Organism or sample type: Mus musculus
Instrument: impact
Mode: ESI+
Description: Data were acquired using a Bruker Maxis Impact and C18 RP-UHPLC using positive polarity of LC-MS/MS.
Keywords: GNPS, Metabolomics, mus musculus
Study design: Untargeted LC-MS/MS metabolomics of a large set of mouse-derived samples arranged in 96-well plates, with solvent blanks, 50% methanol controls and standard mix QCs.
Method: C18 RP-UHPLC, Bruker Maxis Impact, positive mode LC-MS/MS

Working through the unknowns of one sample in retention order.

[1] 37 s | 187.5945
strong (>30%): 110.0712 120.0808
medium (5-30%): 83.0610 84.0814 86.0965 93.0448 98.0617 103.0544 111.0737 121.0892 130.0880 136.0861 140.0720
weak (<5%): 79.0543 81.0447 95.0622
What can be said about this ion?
Not annotated.

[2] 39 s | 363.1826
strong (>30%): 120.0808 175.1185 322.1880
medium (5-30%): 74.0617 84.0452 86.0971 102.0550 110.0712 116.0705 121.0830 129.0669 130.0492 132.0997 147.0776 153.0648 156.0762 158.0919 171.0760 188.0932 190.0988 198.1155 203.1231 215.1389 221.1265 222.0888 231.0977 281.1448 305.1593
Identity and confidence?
Small ions: 158.0919 C6H12N3O2+, 156.0762 C6H10N3O2+, 130.0492 C5H8NO3+, 116.0705 C5H10NO2+, 110.0712 C5H8N3+, 102.0550 C4H8NO2+.

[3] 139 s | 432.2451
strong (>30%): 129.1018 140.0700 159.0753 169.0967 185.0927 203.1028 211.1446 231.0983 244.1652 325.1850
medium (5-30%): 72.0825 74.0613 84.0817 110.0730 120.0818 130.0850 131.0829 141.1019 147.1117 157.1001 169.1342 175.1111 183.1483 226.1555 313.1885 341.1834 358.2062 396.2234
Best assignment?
Ion formula probably C18H34N5O7+. Confidence 0.50.
Peak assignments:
  140.0700: C7H10NO2+
  141.1019: C7H13N2O+
  157.1001: C12H13+
  169.0967: C8H13N2O2+
  169.1342: C9H17N2O+
  175.1111: C12H15O+
  183.1483: C10H19N2O+
  185.0927: C8H13N2O3+
  203.1028: C8H15N2O4+
  211.1446: C11H19N2O2+
  226.1555: C11H20N3O2+
  244.1652: C11H22N3O3+
  396.2234: C18H30N5O5+ loss of 2 H2O

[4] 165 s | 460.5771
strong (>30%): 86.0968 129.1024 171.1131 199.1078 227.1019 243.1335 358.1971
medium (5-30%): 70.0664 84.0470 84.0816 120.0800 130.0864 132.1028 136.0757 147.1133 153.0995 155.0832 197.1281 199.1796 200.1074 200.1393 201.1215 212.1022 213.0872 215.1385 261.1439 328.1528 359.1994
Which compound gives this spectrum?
Small ions: 171.1131 C8H15N2O2+, 136.0757 C8H10NO+, 130.0864 C6H12NO2+, 86.0968 C5H12N+. Commonly read as 136.0757 (tyrosine immonium), 86.0968 (leucine or isoleucine immonium), though other structures fit.

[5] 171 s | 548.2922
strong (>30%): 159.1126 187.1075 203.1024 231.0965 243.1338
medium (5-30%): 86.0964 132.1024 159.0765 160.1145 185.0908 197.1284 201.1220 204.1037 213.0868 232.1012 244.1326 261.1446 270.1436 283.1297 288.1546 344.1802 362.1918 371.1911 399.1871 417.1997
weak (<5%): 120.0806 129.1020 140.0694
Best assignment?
Ion formula probably C23H42N5O10+. Confidence 0.77.
Peak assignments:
  86.0964: C5H12N+
  132.1024: C6H14NO2+
  159.0765: C6H11N2O3+
  159.1126: C7H15N2O2+
  185.0908: C6H11N5O2+•
  187.1075: C8H15N2O3+
  197.1284: C10H17N2O2+
  203.1024: C8H15N2O4+
  213.0868: C9H13N2O4+
  231.0965: C9H15N2O5+
  243.1338: C11H19N2O4+
  244.1326: C15H18NO2+
  261.1446: C11H21N2O5+
  270.1436: C12H20N3O4+
  288.1546: C12H22N3O5+
  344.1802: C15H26N3O6+
  362.1918: C15H28N3O7+
  399.1871: C17H27N4O7+
Ranked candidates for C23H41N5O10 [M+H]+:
  0.06 CCC(C)C(N)C(=O)NC(CC(=O)O)C(=O)NC(CC(C)C)C(=O)NC(C(=O)NC(CO)C(=O)O)C(C)O
  0.04 CCC(C)C(NC(=O)C(CO)NC(=O)C(CO)NC(=O)C(N)CC(C)C)C(=O)NC(CCC(=O)O)C(=O)O
  0.90 something else

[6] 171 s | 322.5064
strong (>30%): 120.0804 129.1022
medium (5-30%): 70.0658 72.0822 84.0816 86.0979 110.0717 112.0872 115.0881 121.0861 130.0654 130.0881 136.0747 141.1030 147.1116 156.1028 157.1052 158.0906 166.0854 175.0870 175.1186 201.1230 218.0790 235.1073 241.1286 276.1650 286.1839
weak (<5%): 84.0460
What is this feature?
No confident match or formula.

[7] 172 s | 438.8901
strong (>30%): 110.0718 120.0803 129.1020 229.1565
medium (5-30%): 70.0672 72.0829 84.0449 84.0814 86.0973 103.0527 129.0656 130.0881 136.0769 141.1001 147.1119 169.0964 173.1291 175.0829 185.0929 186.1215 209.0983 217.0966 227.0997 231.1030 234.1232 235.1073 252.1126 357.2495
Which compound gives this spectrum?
Small ions: 129.0656 C5H9N2O2+, 84.0449 C4H6NO+.

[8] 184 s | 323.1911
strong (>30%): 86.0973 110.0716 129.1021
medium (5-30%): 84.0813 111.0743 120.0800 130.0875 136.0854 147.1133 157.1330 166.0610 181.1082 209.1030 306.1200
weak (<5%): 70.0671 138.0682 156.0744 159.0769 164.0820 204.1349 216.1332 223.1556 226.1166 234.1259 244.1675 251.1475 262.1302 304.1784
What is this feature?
Small ions: 157.1330 C8H17N2O+.

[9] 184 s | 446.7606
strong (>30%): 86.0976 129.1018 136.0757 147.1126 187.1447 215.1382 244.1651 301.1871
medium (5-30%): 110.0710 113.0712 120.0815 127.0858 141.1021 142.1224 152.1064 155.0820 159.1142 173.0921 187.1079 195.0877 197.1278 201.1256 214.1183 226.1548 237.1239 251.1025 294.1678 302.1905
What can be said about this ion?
Small ions: 173.0921 C7H13N2O3+, 147.1126 C6H15N2O2+, 142.1224 C8H16NO+, 141.1021 C7H13N2O+, 136.0757 C8H10NO+, 113.0712 C5H9N2O+, 110.0710 C5H8N3+. Commonly read as 136.0757 (tyrosine immonium), though other structures fit.

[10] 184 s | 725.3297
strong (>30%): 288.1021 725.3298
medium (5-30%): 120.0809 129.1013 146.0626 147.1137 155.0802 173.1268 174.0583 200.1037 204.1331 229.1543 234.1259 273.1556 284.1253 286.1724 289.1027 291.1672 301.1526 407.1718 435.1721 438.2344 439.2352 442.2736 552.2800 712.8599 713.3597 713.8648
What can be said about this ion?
Unknown.

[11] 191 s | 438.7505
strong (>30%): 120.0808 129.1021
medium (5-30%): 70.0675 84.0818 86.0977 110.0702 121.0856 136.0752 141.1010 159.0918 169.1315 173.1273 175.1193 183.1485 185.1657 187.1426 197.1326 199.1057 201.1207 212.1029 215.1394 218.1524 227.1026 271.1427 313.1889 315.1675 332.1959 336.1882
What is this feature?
Small ions: 159.0918 C10H11N2+, 136.0752 C8H10NO+. Commonly read as 159.0918 (tryptophan immonium), 136.0752 (tyrosine immonium), though other structures fit.

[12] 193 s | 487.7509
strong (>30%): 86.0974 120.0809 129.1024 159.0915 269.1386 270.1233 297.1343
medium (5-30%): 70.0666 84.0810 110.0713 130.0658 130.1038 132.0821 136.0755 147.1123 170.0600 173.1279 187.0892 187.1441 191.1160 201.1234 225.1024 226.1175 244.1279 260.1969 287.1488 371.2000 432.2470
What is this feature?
Small ions: 159.0915 C10H11N2+, 147.1123 C6H15N2O2+, 136.0755 C8H10NO+, 110.0713 C5H8N3+, 84.0810 C5H10N+. Commonly read as 159.0915 (tryptophan immonium), 110.0713 (histidine immonium), 84.0810 (lysine or pipecolate immonium), though other structures fit.

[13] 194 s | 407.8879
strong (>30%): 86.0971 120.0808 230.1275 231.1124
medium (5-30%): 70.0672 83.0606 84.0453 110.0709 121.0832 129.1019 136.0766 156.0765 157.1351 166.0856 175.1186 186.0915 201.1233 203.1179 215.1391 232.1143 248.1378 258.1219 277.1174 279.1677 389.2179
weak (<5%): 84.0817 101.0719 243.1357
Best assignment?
Small ions: 156.0765 C6H10N3O2+, 110.0709 C5H8N3+, 83.0606 C4H7N2+. Commonly read as 110.0709 (histidine immonium), though other structures fit.

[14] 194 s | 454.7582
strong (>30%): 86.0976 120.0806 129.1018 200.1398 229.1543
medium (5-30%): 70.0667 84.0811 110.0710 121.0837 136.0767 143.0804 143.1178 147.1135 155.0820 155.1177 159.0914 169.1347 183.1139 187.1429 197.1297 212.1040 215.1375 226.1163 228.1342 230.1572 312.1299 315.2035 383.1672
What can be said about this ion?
Small ions: 159.0914 C10H11N2+, 155.1177 C8H15N2O+, 143.1178 C7H15N2O+, 110.0710 C5H8N3+, 84.0811 C5H10N+. Commonly read as 110.0710 (histidine immonium), though other structures fit.

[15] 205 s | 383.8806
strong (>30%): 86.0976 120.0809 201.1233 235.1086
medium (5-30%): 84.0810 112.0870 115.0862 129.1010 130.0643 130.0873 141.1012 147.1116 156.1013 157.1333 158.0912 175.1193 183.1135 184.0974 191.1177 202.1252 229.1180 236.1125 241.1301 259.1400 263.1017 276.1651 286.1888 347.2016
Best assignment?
Small ions: 157.1333 C8H17N2O+, 130.0643 C9H8N+, 115.0862 C5H11N2O+, 112.0870 C5H10N3+, 84.0810 C5H10N+.
